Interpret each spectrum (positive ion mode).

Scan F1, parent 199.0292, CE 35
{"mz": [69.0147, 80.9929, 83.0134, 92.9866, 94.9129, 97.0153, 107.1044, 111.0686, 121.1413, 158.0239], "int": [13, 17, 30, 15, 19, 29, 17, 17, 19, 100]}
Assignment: Small ions: 83.0134 C4H3O2+. No formula scored well. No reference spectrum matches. RT 3648 s.

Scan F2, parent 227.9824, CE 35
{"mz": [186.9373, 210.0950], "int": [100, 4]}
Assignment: Likely inorganic or metal-containing ion. Confidence 0.65. RT 3603 s.

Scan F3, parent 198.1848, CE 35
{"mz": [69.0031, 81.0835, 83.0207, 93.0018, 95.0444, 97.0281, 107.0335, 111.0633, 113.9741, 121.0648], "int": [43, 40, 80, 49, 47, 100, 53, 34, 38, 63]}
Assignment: Ion formula probably C12H24NO+. Some main peaks are unassigned, so the spectrum may be mixed. RT 4476 s.

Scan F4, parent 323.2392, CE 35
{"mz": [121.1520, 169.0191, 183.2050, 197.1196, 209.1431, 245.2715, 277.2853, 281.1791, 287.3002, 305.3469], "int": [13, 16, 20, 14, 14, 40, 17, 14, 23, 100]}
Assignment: No formula scored well. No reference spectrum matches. RT 5000 s.

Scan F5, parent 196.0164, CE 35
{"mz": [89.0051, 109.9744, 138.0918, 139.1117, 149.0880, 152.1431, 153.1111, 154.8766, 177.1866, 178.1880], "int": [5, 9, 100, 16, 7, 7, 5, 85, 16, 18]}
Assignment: No formula scored well. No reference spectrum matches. The spectrum may be mixed. RT 4183 s.

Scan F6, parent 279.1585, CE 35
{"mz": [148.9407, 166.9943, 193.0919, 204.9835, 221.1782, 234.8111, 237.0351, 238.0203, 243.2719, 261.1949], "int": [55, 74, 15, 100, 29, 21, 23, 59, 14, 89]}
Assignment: Ion formula probably C16H23O4+. This scan alone may not settle the call. Some main peaks are unassigned, so the spectrum may be mixed. RT 3482 s.

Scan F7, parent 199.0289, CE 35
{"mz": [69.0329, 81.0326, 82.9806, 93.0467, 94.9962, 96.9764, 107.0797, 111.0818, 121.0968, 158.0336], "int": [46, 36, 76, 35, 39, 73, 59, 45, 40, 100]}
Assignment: No formula scored well. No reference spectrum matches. RT 4016 s.

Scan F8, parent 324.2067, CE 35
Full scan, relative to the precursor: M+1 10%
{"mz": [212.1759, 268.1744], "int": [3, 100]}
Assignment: Ion formula probably C20H26N3O+. This scan alone may not settle the call. Some main peaks are unassigned, so the spectrum may be mixed. RT 4798 s.

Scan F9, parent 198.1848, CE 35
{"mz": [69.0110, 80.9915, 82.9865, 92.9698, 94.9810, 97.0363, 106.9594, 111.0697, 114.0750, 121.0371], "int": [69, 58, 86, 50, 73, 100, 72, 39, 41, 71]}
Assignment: No formula scored well. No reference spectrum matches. RT 4119 s.

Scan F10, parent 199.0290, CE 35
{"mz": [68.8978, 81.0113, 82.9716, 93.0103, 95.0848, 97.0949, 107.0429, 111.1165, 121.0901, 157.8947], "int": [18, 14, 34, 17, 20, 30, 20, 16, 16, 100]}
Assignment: No formula scored well. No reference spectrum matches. RT 3573 s.

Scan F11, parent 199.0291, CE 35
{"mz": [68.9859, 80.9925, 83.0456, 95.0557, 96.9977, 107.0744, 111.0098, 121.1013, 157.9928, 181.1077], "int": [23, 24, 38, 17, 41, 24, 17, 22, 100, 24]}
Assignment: No formula scored well. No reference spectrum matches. RT 3729 s.

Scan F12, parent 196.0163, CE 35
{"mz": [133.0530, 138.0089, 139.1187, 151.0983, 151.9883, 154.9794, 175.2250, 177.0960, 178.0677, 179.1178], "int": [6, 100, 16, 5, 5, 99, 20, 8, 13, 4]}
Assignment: Likely inorganic or metal-containing ion. This scan alone may not settle the call. Confidence 0.78. RT 3461 s.

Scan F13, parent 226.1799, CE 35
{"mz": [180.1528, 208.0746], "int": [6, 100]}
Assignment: Ion formula probably C13H24NO2+. Another ion of the same compound would help confirm this. Some main peaks are unassigned, so the spectrum may be mixed. RT 3728 s.

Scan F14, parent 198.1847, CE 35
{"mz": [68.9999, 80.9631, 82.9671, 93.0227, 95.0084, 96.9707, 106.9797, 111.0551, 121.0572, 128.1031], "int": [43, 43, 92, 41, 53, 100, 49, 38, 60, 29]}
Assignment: No formula scored well. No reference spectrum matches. RT 4369 s.

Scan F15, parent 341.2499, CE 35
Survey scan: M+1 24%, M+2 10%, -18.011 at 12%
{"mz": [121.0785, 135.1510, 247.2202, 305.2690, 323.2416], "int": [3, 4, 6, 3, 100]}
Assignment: Tentative formulas, best first: C20H37O2S+, score 0.18. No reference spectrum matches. RT 4589 s.

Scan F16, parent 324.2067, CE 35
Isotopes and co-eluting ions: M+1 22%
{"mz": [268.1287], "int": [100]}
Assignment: Ion formula probably C20H26N3O+. This scan alone may not settle the call. Some main peaks are unassigned, so the spectrum may be mixed. RT 4976 s.

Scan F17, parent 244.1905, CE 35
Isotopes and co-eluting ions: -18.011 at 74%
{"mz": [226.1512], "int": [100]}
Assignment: Composition C13H26NO3+; not identified further. This scan alone may not settle the call. Some main peaks are unassigned, so the spectrum may be mixed. RT 3728 s.

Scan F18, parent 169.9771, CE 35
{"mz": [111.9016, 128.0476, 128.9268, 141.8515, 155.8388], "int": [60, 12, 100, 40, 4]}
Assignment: Likely inorganic or metal-containing ion. Confidence 0.65. RT 3478 s.

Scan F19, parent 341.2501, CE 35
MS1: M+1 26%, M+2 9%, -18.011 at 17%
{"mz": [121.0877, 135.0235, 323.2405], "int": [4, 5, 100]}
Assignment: Neutral losses: H2O to 323.2405. Tentative formulas, best first: C20H37O2S+, score 0.24. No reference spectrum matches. RT 4536 s.

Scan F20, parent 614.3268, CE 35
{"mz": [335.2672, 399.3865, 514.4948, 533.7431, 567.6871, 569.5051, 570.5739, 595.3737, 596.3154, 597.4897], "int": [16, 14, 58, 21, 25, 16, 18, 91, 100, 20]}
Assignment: Neutral losses: H2O to 596.3154. No formula scored well. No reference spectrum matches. The spectrum may be mixed. RT 4740 s.

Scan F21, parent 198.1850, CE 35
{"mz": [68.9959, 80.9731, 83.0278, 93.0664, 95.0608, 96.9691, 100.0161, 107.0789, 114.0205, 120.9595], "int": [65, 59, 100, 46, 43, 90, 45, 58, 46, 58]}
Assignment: Ion formula probably C12H24NO+. Some main peaks are unassigned, so the spectrum may be mixed. RT 4908 s.

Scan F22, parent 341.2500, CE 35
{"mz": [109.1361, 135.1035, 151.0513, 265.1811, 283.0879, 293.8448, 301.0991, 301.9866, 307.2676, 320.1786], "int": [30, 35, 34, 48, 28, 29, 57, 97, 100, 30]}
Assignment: No formula scored well. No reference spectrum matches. RT 3437 s.

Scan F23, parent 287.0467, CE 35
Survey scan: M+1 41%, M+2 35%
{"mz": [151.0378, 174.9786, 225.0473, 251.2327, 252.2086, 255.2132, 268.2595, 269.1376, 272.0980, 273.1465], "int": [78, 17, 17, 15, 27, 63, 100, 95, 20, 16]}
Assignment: No formula scored well. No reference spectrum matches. RT 4797 s.

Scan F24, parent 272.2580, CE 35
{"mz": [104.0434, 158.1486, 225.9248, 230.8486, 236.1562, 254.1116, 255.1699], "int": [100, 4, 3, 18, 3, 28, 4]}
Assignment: Ion formula probably C16H34NO2+. Some main peaks are unassigned, so the spectrum may be mixed. The spectrum may be mixed. RT 4231 s.

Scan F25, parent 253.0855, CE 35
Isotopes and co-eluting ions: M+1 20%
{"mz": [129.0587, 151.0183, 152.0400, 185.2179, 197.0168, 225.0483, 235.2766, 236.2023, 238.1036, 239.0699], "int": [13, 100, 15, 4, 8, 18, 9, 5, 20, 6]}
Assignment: Tentative formulas, best first: C16H13O3+, score 0.21. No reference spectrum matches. RT 4590 s.

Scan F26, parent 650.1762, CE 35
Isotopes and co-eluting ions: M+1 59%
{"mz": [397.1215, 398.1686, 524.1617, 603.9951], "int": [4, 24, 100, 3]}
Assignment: Tentative formulas, best first: C26H38NO14P2+, score 0.20. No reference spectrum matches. RT 4407 s.

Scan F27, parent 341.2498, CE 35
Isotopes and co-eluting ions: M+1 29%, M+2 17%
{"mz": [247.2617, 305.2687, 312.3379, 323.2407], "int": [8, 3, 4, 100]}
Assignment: Neutral losses: H2O to 323.2407. Tentative formulas, best first: C20H37O2S+, score 0.09. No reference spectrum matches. RT 3685 s.

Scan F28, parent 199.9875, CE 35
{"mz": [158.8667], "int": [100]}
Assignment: Likely inorganic or metal-containing ion. Confidence 0.80. RT 3513 s.

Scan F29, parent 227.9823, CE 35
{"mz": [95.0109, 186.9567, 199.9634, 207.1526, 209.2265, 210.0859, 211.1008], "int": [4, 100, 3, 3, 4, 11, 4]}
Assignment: Tentative formulas, best first: C6H8Cl2NO4+, score 0.09. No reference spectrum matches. RT 3712 s.

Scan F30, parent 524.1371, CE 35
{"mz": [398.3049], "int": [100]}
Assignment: Likely multiply charged ion. Another ion of the same compound would help confirm this. Confidence 0.90. The spectrum may be mixed. RT 4389 s.

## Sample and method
MS platform: LTQ-FT (Thermo Fisher Scientific)
Sample: a blank or control run
Study: LC-MS analysis of parsley
